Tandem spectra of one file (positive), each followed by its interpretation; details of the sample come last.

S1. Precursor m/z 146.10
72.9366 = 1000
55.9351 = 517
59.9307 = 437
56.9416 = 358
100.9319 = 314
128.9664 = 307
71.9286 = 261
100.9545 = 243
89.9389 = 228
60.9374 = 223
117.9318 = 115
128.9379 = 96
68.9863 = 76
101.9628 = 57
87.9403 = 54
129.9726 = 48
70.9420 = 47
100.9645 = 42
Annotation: Reads as inorganic or metal-containing ion. Confidence 0.80. tR 0.1 min.

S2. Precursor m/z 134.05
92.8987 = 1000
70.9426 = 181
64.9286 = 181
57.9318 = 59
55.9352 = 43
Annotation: Reads as inorganic or metal-containing ion. Confidence 0.80. tR 0.1 min.

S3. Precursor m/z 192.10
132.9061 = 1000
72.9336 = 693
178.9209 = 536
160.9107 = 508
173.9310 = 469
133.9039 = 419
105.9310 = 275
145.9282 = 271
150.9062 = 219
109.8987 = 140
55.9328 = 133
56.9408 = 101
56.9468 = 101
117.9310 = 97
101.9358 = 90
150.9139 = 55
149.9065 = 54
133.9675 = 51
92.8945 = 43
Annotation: Reads as inorganic or metal-containing ion. Confidence 0.80. tR 0.1 min.

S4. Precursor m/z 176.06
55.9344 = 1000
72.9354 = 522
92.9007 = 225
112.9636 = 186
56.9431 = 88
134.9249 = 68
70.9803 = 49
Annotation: Reads as inorganic or metal-containing ion. Confidence 0.80. tR 0.1 min.

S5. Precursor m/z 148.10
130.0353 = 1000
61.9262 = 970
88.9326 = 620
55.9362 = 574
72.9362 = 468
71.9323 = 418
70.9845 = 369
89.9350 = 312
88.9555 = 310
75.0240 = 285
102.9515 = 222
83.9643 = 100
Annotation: Reads as inorganic or metal-containing ion. This scan alone may not settle the call. Confidence 0.78. tR 0.1 min.

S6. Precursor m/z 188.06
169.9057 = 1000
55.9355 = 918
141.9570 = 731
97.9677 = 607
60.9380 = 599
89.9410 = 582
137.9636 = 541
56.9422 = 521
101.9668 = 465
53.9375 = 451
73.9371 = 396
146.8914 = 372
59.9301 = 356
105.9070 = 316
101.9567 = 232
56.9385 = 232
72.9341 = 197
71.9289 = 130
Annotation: Reads as inorganic or metal-containing ion. This scan alone may not settle the call. Confidence 0.78. tR 0.1 min.

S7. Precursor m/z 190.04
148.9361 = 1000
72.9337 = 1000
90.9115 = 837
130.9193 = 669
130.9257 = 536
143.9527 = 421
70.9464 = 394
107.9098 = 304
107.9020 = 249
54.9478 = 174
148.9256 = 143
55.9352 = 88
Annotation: Reads as inorganic or metal-containing ion. This scan alone may not settle the call. Confidence 0.78. tR 0.1 min.

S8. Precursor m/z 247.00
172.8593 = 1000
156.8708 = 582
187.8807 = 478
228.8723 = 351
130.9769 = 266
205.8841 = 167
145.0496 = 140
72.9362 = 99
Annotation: Reads as inorganic or metal-containing ion. This scan alone may not settle the call. Confidence 0.78. tR 0.1 min.

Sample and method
Organism or sample type: Mus musculus
Mass spectrometer: ABI Sciex 5600 TripleTOF
Preparation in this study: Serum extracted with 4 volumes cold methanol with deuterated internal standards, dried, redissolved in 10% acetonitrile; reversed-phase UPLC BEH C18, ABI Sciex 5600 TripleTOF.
Treatment: untreated control
Material: serum
Genotype: wild type
Sample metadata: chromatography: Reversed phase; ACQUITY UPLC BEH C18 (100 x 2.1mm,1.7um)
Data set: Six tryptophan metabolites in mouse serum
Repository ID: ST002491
